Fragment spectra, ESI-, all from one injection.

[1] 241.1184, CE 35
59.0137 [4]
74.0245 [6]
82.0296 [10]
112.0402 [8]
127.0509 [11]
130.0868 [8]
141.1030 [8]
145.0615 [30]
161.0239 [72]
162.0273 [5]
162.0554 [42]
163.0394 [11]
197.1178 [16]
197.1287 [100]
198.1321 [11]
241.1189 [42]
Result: Likely formula C11H18N2O4 ([M-H]-, ion C11H17N2O4-). Likely class: Carboxylic acids and derivatives. Retention time: 5.7 min.
Annotated peaks: 241.1189 C11H17N2O4- precursor; 197.1287 C10H17N2O2- (loss of CO2); 163.0394 C9H7O3- (loss of C2H10N2O); 162.0554 C9H8NO2- (loss of C2H9NO2); 145.0615 C5H9N2O3- (loss of C6H8O); 141.1030 C7H13N2O-; 130.0868 C6H12NO2-; 127.0509 C5H7N2O2-; 112.0402 C5H6NO2-; 82.0296 C4H4NO-; 74.0245 C2H4NO2-; 59.0137 C2H3O2-

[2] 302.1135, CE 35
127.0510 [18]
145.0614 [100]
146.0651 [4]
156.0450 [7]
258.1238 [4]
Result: Tentatively NC(=O)CCC(NC(=O)Cc1cc2ccccc2[nH]1)C(=O)O (C15H17N3O4, [M-H]-). Likely class: Carboxylic acids and derivatives. Retention time: 5.7 min.
Possible structures for C15H17N3O4 [M-H]- (probability): NC(=O)CCC(NC(=O)Cc1cc2ccccc2[nH]1)C(=O)O: 0.52; indol-3-ylacetylglutamine, NC(=O)CCC(NC(=O)Cc1c[nH]c2ccccc12)C(=O)O: 0.14; other: 0.34
Annotated peaks: 258.1238 C14H16N3O2- (loss of CO2); 156.0450 C10H6NO-; 145.0614 C5H9N2O3-; 127.0510 C5H7N2O2-

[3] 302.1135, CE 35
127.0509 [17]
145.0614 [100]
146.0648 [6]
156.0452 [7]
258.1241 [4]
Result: Tentatively NC(=O)CCC(NC(=O)Cc1cc2ccccc2[nH]1)C(=O)O (C15H17N3O4, [M-H]-). Likely class: Carboxylic acids and derivatives. Retention time: 5.7 min.
Possible structures for C15H17N3O4 [M-H]- (probability): NC(=O)CCC(NC(=O)Cc1cc2ccccc2[nH]1)C(=O)O: 0.52; indol-3-ylacetylglutamine, NC(=O)CCC(NC(=O)Cc1c[nH]c2ccccc12)C(=O)O: 0.14; other: 0.34
Annotated peaks: 258.1241 C14H16N3O2- (loss of CO2); 156.0452 C10H6NO-; 145.0614 C5H9N2O3-; 127.0509 C5H7N2O2-

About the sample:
Instrument: Thermo Orbitrap Exploris 480
Study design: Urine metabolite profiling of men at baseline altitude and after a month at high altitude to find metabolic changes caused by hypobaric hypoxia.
Run type: pooled QC
Run details: material: Urine; sample source: Solvent Mixture
Data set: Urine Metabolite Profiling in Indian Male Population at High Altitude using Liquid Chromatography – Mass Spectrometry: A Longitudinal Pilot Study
